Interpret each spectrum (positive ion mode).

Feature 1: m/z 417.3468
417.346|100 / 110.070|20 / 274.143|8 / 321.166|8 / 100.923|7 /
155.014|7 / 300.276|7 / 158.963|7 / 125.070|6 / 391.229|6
Best ion formula, uncertain: C24H46N2NaO2+. Another ion of the same compound would help confirm this. Elutes at 413 s.

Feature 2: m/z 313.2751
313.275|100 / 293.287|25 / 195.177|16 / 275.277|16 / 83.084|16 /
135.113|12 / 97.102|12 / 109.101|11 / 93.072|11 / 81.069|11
Composition C19H37O3+; not identified further. This scan alone may not settle the call. Elutes at 417 s.

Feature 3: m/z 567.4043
423.363|100 <C30H47O+> / 424.365|29 / 145.050|13 <C6H9O4+> / 203.183|9 / 423.303|8 /
567.410|7 <precursor> / 135.113|7 / 133.102|6 / 227.183|6 / 564.366|6
Best ion formula, uncertain: C36H55O5+. Likely class: Prenol lipids. Confidence 0.80. Elutes at 414 s.
Ranked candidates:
C=C(C)C1CCC2(C(O)C3C=CC(=O)O3)CCC3(C)C(CCC4C5(C)CCC(OC(C)=O)C(C)(C)C5CCC43C)C12 as [M+H]+, p=7%
Bevirimat, C=C(C)C1CCC2(C(=O)O)CCC3(C)C(CCC4C5(C)CCC(OC(=O)CC(C)(C)C(=O)O)C(C)(C)C5CCC43C)C12 as [M+H-H2O]+, p=5%
other, p=88%

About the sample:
Source: Homo sapiens
MS platform: impact
Method: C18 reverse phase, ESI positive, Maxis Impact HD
Time: day 12
Clinical group: healthy
Extract: ethanol-water (9:1)
Material: feces
Title: Malawi Legume Study
Keywords: Stool, metabolomics
MassIVE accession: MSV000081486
